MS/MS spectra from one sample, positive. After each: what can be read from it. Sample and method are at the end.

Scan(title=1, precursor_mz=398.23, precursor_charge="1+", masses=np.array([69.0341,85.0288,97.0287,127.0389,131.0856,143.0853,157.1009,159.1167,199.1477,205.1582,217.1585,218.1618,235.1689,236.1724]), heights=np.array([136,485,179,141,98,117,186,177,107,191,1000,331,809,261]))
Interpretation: By mass alone: 159.1167 C12H15+, 157.1009 C12H13+, 143.0853 C11H11+, 131.0856 C10H11+, 127.0389 C6H7O3+, 97.0287 C5H5O2+, 85.0288 C4H5O2+, 69.0341 C4H5O+. Elutes at 1.9 min.

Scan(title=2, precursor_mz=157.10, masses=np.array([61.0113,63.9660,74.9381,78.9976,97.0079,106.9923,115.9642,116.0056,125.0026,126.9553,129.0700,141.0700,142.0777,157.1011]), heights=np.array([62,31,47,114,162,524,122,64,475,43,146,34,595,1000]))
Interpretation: By mass alone: 141.0700 C11H9+, 129.0700 C10H9+. Elutes at 1.9 min.

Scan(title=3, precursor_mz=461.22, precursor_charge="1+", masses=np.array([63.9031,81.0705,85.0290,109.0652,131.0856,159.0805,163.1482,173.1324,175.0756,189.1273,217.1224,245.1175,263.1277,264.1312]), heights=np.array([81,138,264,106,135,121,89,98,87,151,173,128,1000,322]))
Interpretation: Ion formula probably C21H34NO10+. What was isolated is the M+1 isotope of that ion. Elutes at 2.0 min.

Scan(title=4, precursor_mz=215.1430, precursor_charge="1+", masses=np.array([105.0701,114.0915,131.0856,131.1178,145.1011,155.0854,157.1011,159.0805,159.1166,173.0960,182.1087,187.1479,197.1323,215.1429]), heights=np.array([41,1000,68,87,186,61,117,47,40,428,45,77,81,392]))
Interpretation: By mass alone: 173.0960 C12H13O+, 157.1011 C12H13+, 155.0854 C12H11+, 145.1011 C11H13+, 131.0856 C10H11+. Elutes at 1.9 min.

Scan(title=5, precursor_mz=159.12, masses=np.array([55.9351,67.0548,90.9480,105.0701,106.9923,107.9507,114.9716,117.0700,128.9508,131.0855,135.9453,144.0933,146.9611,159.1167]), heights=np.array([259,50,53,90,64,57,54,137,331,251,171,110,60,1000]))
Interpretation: Not annotated. Elutes at 1.9 min.

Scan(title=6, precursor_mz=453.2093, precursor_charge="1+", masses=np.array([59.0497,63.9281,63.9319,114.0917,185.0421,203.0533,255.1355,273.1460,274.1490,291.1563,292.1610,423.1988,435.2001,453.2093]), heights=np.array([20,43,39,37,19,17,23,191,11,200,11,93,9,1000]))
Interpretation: By mass alone: 114.0917 C6H12NO+, 59.0497 C3H7O+. Elutes at 1.8 min.

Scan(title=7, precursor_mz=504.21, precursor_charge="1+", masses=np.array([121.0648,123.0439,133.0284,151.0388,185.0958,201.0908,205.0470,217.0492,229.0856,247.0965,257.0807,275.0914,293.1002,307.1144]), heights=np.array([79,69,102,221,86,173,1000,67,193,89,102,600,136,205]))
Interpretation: By mass alone: 151.0388 C8H7O3+, 123.0439 C7H7O2+, 121.0648 C8H9O+. Elutes at 2.0 min.

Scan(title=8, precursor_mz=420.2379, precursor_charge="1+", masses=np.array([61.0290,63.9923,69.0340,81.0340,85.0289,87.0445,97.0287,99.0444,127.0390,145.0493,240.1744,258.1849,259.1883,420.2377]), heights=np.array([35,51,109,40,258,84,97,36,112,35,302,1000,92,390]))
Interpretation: By mass alone: 127.0390 C6H7O3+, 97.0287 C5H5O2+, 87.0445 C4H7O2+, 85.0289 C4H5O2+, 69.0340 C4H5O+. Elutes at 1.8 min.

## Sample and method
Species: Euphorbiaceae
MS platform: Q-Exactive Plus
Preparation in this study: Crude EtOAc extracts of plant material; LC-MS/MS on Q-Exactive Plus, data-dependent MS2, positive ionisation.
Method: Q-Exactive Plus, ddMS2, positive mode
Extract: ethyl acetate
Setting: New Caledonia
Material: plant crude extract
Data set: New Caledonian Euphorbiaceae part2
Accession: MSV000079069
